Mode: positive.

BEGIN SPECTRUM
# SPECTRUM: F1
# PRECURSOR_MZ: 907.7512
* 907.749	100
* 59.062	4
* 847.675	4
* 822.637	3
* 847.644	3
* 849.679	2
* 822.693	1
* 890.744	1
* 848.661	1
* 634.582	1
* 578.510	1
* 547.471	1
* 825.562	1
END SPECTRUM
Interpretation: Tentative composition C57H99N2O6+. This ion alone may not settle the call. Eluted at 9.8 min.

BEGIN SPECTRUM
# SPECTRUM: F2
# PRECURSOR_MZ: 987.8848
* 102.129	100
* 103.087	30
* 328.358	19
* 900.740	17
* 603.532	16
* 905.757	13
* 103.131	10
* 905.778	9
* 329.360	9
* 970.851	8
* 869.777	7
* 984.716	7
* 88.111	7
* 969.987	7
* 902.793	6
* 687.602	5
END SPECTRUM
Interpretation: Low-mass fragments fit 103.087 C4H11N2O+, 102.129 C6H16N+, 88.111 C5H14N+. Eluted at 10.7 min.

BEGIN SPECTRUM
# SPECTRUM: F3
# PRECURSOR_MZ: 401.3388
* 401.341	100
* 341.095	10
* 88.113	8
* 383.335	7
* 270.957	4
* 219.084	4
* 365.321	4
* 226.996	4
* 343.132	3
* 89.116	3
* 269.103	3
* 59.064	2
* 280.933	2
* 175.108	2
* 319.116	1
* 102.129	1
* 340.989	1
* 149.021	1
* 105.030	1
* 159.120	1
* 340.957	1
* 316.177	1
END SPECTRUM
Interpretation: Tentative composition C27H45O2+. This spectrum alone may not be enough to confirm it. Eluted at 12.3 min.

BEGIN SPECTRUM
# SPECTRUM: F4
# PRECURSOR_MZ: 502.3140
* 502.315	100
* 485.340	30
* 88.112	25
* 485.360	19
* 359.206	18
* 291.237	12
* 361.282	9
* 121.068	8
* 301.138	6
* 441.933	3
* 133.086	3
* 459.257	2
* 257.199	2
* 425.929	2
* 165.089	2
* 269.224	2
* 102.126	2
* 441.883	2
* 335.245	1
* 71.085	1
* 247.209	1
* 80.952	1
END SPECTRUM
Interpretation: Low-mass fragments fit 133.086 C6H13O3+, 88.112 C5H14N+. Eluted at 11.2 min.

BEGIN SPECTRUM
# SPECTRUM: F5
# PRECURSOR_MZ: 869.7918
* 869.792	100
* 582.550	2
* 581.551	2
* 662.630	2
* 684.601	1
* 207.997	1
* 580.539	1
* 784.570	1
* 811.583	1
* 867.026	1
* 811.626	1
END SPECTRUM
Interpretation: Tentative composition C55H106NaO5+. This ion alone may not settle the call. Eluted at 11.2 min.

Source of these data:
Run type: pooled QC
Title: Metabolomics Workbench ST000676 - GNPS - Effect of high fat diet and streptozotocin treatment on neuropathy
